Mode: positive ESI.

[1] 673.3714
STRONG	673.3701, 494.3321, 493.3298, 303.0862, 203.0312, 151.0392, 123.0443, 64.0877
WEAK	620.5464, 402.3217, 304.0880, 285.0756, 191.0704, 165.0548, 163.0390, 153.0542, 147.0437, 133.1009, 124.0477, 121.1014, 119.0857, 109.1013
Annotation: By mass alone: 133.1009 C10H13+, 123.0443 C7H7O2+, 119.0857 C9H11+, 109.1013 C8H13+. RT 5.3 min.

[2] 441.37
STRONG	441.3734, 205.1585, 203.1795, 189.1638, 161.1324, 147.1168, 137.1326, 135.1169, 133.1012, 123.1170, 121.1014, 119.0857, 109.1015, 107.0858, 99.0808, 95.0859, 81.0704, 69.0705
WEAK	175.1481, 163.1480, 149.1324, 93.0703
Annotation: By mass alone: 163.1480 C12H19+, 161.1324 C12H17+, 149.1324 C11H17+, 147.1168 C11H15+, 137.1326 C10H17+, 135.1169 C10H15+, 133.1012 C10H13+, 123.1170 C9H15+, 119.0857 C9H11+, 109.1015 C8H13+, 107.0858 C8H11+, 99.0808 C6H11O+, 95.0859 C7H11+, 93.0703 C7H9+, 81.0704 C6H9+, 69.0705 C5H9+. RT 5.4 min.

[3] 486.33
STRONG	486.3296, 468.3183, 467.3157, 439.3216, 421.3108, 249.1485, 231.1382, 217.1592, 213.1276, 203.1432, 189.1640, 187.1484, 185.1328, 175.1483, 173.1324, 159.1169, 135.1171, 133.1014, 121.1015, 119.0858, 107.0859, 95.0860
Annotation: C30H45O5+; most likely C30H44O5 as [M+H]+. No structure assigned. The selected precursor is its M+1 isotope peak. RT 5.4 min.

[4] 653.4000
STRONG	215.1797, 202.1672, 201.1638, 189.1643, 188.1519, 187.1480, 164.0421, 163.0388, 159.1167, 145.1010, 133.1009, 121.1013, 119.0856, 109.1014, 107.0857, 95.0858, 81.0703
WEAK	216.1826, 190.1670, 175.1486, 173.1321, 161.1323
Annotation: By mass alone: 173.1321 C13H17+, 161.1323 C12H17+, 159.1167 C12H15+, 145.1010 C11H13+, 133.1009 C10H13+, 119.0856 C9H11+, 109.1014 C8H13+, 107.0857 C8H11+, 95.0858 C7H11+, 81.0703 C6H9+. RT 5.3 min.

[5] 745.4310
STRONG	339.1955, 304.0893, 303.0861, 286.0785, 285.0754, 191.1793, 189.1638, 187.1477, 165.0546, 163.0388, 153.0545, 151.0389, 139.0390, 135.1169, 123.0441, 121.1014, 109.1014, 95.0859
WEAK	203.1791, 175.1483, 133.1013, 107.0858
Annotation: By mass alone: 153.0545 C8H9O3+, 139.0390 C7H7O3+, 135.1169 C10H15+, 133.1013 C10H13+, 123.0441 C7H7O2+, 109.1014 C8H13+, 107.0858 C8H11+, 95.0859 C7H11+. RT 5.2 min.

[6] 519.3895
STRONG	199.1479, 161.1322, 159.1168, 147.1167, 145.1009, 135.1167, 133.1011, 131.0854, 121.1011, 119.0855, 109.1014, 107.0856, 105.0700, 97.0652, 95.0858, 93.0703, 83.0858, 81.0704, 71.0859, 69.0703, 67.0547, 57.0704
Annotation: By mass alone: 161.1322 C12H17+, 159.1168 C12H15+, 147.1167 C11H15+, 145.1009 C11H13+, 135.1167 C10H15+, 133.1011 C10H13+, 131.0854 C10H11+, 119.0855 C9H11+, 109.1014 C8H13+, 107.0856 C8H11+, 105.0700 C8H9+, 97.0652 C6H9O+, 95.0858 C7H11+, 93.0703 C7H9+, 83.0858 C6H11+, 81.0704 C6H9+, 71.0859 C5H11+, 69.0703 C5H9+, 67.0547 C5H7+, 57.0704 C4H9+. RT 5.0 min.

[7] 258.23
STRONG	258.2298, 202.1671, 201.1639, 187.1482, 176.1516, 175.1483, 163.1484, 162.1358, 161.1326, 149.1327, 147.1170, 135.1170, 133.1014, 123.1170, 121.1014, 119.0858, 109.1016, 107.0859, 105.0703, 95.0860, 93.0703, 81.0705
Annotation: Not annotated. RT 4.9 min.

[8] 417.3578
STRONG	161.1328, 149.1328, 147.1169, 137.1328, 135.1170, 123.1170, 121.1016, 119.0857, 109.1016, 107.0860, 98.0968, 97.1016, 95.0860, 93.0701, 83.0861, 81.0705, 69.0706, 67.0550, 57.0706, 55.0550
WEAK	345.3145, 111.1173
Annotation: By mass alone: 161.1328 C12H17+, 149.1328 C11H17+, 147.1169 C11H15+, 137.1328 C10H17+, 135.1170 C10H15+, 123.1170 C9H15+, 119.0857 C9H11+, 111.1173 C8H15+, 109.1016 C8H13+, 107.0860 C8H11+, 98.0968 C6H12N+, 97.1016 C7H13+, 95.0860 C7H11+, 93.0701 C7H9+, 83.0861 C6H11+, 81.0705 C6H9+. RT 5.4 min.

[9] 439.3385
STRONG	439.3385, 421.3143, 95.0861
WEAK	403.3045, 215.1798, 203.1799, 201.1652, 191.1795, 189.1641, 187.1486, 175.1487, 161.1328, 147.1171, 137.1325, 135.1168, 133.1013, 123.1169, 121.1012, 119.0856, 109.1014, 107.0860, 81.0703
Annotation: By mass alone: 161.1328 C12H17+, 147.1171 C11H15+, 137.1325 C10H17+, 135.1168 C10H15+, 133.1013 C10H13+, 123.1169 C9H15+, 119.0856 C9H11+, 109.1014 C8H13+, 107.0860 C8H11+, 95.0861 C7H11+, 81.0703 C6H9+. RT 5.4 min.

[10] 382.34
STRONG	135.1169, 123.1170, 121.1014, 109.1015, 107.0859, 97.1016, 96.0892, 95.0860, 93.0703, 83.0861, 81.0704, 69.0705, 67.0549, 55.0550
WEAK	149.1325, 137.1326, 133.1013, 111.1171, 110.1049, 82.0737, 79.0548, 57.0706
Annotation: Ion formula probably C24H45O3+. The selected precursor is its M+1 isotope peak. RT 5.4 min.

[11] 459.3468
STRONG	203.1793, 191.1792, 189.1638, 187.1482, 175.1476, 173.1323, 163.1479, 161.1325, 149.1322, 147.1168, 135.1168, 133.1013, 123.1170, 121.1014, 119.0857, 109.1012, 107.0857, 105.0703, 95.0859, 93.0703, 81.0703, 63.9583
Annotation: By mass alone: 173.1323 C13H17+, 163.1479 C12H19+, 161.1325 C12H17+, 149.1322 C11H17+, 147.1168 C11H15+, 135.1168 C10H15+, 133.1013 C10H13+, 123.1170 C9H15+, 119.0857 C9H11+, 109.1012 C8H13+, 107.0857 C8H11+, 105.0703 C8H9+, 95.0859 C7H11+, 93.0703 C7H9+, 81.0703 C6H9+. RT 5.2 min.

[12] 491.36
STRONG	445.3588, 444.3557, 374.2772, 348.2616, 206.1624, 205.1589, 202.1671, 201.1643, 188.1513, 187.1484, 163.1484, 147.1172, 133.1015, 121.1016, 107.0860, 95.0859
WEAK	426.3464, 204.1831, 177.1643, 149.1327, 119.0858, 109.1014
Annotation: By mass alone: 163.1484 C12H19+, 149.1327 C11H17+, 147.1172 C11H15+, 133.1015 C10H13+, 119.0858 C9H11+, 109.1014 C8H13+, 107.0860 C8H11+, 95.0859 C7H11+. RT 5.1 min.

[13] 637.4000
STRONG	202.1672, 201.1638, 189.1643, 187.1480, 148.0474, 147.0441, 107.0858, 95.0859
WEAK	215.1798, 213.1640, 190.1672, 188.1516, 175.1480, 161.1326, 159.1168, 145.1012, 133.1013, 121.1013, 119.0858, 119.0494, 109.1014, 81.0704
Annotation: Ion formula probably C39H55O7+. The selected precursor is its M+2 isotope peak. RT 5.1 min.

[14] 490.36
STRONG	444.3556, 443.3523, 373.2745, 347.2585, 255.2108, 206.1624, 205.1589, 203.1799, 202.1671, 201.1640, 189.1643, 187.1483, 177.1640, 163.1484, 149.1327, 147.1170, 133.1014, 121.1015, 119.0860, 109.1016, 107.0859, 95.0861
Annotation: [M+H]+ of C30H48O5; a weak lead is Asiatic Acid, CC1CCC2(C(=O)O)CCC3(C)C(=CCC4C5(C)CC(O)C(O)C(C)(CO)C5CCC43C)C2C1C or something close to it. The selected precursor is its M+1 isotope peak. RT 5.0 min.

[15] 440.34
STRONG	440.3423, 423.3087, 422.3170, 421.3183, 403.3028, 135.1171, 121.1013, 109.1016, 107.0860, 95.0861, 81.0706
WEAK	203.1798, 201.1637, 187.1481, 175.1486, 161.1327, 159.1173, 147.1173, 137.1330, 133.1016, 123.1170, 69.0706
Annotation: By mass alone: 161.1327 C12H17+, 159.1173 C12H15+, 147.1173 C11H15+, 137.1330 C10H17+, 135.1171 C10H15+, 133.1016 C10H13+, 123.1170 C9H15+, 109.1016 C8H13+, 107.0860 C8H11+, 95.0861 C7H11+, 81.0706 C6H9+. RT 5.4 min.

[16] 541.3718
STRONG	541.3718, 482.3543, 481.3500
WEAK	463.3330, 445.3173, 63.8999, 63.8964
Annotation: Not annotated. RT 5.0 min.

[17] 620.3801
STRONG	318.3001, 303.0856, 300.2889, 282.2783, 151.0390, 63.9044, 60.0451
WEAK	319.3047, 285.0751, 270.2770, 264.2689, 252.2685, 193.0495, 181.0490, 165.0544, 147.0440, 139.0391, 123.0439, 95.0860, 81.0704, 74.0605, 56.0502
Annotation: By mass alone: 139.0391 C7H7O3+, 60.0451 C2H6NO+. RT 5.1 min.

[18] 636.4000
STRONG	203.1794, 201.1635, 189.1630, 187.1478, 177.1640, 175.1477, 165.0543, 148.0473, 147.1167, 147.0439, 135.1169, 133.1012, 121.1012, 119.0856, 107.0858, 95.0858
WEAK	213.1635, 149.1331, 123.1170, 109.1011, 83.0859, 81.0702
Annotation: By mass alone: 149.1331 C11H17+, 147.1167 C11H15+, 135.1169 C10H15+, 133.1012 C10H13+, 123.1170 C9H15+, 119.0856 C9H11+, 109.1011 C8H13+, 107.0858 C8H11+, 95.0858 C7H11+, 83.0859 C6H11+, 81.0702 C6H9+. RT 4.9 min.

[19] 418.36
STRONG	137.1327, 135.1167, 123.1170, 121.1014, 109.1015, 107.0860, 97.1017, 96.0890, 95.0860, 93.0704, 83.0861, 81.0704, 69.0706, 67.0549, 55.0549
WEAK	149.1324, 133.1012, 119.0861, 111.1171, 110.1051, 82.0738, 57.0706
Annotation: Ion formula probably C24H49O5+. The selected precursor is its M+1 isotope peak. RT 5.4 min.

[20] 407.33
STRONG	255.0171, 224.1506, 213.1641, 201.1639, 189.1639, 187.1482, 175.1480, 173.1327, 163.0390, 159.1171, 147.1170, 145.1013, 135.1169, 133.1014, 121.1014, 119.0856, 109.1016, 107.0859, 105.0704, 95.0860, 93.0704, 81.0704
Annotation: By mass alone: 173.1327 C13H17+, 159.1171 C12H15+, 147.1170 C11H15+, 145.1013 C11H13+, 135.1169 C10H15+, 133.1014 C10H13+, 119.0856 C9H11+, 109.1016 C8H13+, 107.0859 C8H11+, 105.0704 C8H9+, 95.0860 C7H11+, 93.0704 C7H9+, 81.0704 C6H9+. RT 5.3 min.

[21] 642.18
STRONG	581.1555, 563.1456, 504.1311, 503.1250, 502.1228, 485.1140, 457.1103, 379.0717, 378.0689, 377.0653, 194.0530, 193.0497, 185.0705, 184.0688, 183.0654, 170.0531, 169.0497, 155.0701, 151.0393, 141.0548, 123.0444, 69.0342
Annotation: By mass alone: 155.0701 C8H11O3+, 141.0548 C7H9O3+, 123.0444 C7H7O2+, 69.0342 C4H5O+. RT 5.1 min.

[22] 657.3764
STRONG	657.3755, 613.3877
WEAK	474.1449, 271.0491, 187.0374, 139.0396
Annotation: By mass alone: 139.0396 C7H7O3+. RT 5.1 min.

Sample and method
Organism: Euphorbiaceae
Instrument: Q-Exactive Plus
Preparation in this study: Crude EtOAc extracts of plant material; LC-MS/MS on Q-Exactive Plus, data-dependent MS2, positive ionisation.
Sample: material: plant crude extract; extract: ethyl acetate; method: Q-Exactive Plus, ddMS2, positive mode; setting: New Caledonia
Project: New Caledonian Euphorbiaceae part2
MassIVE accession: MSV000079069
